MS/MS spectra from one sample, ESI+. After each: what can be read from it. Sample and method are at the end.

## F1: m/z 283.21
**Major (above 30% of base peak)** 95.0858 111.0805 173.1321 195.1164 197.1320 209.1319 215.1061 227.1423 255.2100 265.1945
Low-mass fragments fit 111.0805 C7H11O+, 95.0858 C7H11+. No formula scored well. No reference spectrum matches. Retention time: 46.9 min.

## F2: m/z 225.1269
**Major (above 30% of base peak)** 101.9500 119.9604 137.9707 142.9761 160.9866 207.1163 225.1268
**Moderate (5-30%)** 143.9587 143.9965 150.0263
No formula scored well. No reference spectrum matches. Retention time: 46.9 min.

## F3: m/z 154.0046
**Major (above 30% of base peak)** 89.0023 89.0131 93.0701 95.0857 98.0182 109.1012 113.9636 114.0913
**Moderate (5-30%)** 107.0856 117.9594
No formula scored well. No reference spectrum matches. Retention time: 47.0 min.

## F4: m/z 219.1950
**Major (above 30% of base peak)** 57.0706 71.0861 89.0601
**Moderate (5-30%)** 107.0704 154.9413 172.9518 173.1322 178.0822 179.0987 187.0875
Low-mass fragments fit 107.0704 C4H11O3+, 89.0601 C4H9O2+. Commonly read as 89.0601 (polyethylene glycol unit), though other structures fit. No formula scored well. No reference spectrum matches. Retention time: 46.9 min.

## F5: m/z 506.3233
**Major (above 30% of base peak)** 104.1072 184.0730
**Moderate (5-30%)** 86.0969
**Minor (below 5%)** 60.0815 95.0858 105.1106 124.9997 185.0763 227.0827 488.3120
Low-mass fragments fit 104.1072 C5H14NO+. Commonly read as 104.1072 (choline), though other structures fit. No formula scored well. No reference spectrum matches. Retention time: 46.9 min.

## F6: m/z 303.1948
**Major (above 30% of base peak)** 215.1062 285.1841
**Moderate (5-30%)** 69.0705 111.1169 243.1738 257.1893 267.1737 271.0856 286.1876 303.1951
Low-mass fragments fit 111.1169 C8H15+. No formula scored well. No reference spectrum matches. Retention time: 46.9 min.

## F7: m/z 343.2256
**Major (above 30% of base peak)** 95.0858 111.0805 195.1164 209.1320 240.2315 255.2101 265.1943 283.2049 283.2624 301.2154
Low-mass fragments fit 111.0805 C7H11O+, 95.0858 C7H11+. No formula scored well. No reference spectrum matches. Retention time: 46.9 min.

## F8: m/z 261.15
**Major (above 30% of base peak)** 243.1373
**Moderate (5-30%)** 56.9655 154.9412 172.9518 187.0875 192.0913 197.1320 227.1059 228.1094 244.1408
No formula scored well. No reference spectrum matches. Retention time: 46.9 min.

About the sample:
Organism: Aspergillus wentii
MS platform: Q Exactive
Study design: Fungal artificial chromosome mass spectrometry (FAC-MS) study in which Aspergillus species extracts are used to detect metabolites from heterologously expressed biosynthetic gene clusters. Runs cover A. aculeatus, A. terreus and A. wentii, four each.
Study: FAC-MS A terreus
Repository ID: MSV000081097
